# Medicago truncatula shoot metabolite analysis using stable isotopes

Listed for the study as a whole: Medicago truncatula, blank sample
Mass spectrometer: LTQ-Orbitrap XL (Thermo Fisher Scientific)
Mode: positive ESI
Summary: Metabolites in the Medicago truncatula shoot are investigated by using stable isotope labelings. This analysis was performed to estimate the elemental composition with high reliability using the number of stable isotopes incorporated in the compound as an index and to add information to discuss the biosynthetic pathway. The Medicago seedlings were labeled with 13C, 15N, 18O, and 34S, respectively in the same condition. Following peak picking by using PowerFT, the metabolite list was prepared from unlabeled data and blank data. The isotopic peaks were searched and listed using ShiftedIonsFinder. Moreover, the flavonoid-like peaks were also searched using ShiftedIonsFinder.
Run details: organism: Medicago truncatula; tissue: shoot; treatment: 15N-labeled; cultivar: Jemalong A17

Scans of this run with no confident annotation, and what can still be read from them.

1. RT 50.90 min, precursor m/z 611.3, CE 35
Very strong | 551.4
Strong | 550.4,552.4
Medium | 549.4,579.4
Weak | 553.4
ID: Best ion formula, uncertain: C32H44NaO10+. The call may need more than this one scan.

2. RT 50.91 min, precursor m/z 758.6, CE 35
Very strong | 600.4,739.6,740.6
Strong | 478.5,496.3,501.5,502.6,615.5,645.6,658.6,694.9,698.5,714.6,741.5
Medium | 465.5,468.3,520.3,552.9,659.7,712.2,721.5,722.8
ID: Best ion formula, uncertain: C42H81NO8P+. The call may need more than this one scan.

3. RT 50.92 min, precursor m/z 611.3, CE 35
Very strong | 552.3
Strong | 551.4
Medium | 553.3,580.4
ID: Best ion formula, uncertain: C32H44NaO10+. The call may need more than this one scan.

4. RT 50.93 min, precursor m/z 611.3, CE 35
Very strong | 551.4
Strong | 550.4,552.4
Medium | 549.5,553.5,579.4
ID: Best ion formula, uncertain: C32H44NaO10+. The call may need more than this one scan.

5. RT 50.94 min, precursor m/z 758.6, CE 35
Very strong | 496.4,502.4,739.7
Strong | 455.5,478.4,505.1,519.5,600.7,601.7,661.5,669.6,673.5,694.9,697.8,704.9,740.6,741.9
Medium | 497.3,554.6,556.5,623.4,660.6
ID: Best ion formula, uncertain: C42H81NO8P+. The call may need more than this one scan.

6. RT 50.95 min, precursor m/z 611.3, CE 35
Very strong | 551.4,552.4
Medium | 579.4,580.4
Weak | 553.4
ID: Best ion formula, uncertain: C32H44NaO10+. The call may need more than this one scan.

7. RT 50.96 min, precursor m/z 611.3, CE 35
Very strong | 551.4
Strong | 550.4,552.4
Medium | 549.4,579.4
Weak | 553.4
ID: Best ion formula, uncertain: C32H44NaO10+. The call may need more than this one scan.

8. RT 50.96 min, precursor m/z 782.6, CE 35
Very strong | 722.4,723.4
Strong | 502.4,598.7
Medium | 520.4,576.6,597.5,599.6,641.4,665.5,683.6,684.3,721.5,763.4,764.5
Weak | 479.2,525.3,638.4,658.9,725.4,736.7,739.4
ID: Best ion formula, uncertain: C44H81NO8P+. The call may need more than this one scan.

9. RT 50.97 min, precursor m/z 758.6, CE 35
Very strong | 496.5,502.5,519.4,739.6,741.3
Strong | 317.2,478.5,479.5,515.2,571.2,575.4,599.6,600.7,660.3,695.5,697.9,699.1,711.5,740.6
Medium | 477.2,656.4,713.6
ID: Best ion formula, uncertain: C42H81NO8P+. The call may need more than this one scan.

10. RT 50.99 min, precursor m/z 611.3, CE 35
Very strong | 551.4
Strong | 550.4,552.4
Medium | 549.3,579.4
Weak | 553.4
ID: Best ion formula, uncertain: C32H44NaO10+. The call may need more than this one scan.

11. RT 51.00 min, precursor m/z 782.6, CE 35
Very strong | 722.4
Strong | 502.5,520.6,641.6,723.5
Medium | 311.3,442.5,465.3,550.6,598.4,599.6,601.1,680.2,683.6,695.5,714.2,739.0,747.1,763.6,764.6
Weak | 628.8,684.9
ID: Best ion formula, uncertain: C44H81NO8P+. The call may need more than this one scan.

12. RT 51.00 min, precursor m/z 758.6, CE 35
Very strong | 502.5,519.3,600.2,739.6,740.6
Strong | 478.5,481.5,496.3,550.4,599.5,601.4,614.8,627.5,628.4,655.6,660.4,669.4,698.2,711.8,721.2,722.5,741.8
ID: Best ion formula, uncertain: C42H81NO8P+. The call may need more than this one scan.

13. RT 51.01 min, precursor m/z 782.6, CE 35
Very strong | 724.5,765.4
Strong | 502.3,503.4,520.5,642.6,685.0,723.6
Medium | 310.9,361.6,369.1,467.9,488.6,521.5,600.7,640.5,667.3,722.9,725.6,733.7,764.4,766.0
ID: Best ion formula, uncertain: C44H81NO8P+. The call may need more than this one scan.

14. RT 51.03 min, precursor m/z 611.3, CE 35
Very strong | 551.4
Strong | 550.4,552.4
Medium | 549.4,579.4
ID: Best ion formula, uncertain: C32H44NaO10+. The call may need more than this one scan.

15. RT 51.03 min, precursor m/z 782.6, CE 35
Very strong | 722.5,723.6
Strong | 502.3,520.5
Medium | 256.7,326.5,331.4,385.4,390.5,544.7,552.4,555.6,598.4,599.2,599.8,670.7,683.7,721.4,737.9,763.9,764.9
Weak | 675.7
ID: Best ion formula, uncertain: C44H81NO8P+. The call may need more than this one scan.

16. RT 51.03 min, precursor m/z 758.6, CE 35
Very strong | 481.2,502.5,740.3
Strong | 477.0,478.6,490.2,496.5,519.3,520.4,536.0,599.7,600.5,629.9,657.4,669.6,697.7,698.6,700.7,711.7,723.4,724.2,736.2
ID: Best ion formula, uncertain: C42H81NO8P+. The call may need more than this one scan.

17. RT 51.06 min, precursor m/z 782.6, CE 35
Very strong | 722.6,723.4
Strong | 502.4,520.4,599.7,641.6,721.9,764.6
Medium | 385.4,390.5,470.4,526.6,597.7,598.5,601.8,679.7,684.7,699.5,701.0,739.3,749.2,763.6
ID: Best ion formula, uncertain: C44H81NO8P+. The call may need more than this one scan.

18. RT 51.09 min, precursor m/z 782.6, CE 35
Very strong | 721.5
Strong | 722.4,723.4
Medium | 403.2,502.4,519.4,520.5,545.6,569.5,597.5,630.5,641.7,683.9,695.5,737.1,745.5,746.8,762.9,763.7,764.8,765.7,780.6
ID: Best ion formula, uncertain: C44H81NO8P+. The call may need more than this one scan.

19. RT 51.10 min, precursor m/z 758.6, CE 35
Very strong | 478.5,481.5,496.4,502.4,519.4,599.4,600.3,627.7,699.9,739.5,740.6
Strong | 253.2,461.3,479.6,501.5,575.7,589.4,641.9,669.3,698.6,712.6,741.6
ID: Best ion formula, uncertain: C42H81NO8P+. The call may need more than this one scan.

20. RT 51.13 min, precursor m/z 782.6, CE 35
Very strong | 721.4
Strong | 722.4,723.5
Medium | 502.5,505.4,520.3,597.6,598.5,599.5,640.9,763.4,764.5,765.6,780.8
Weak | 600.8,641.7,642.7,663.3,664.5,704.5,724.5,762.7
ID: Best ion formula, uncertain: C44H81NO8P+. The call may need more than this one scan.

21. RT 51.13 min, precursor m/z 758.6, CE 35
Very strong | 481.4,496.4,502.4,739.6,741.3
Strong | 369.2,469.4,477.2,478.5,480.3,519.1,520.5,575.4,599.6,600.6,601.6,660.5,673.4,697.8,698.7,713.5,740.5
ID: Best ion formula, uncertain: C42H81NO8P+. The call may need more than this one scan.

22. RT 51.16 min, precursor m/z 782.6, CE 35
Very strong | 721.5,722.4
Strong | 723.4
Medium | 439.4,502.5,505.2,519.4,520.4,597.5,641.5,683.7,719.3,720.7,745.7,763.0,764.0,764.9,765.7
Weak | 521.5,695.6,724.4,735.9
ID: Best ion formula, uncertain: C44H81NO8P+. The call may need more than this one scan.
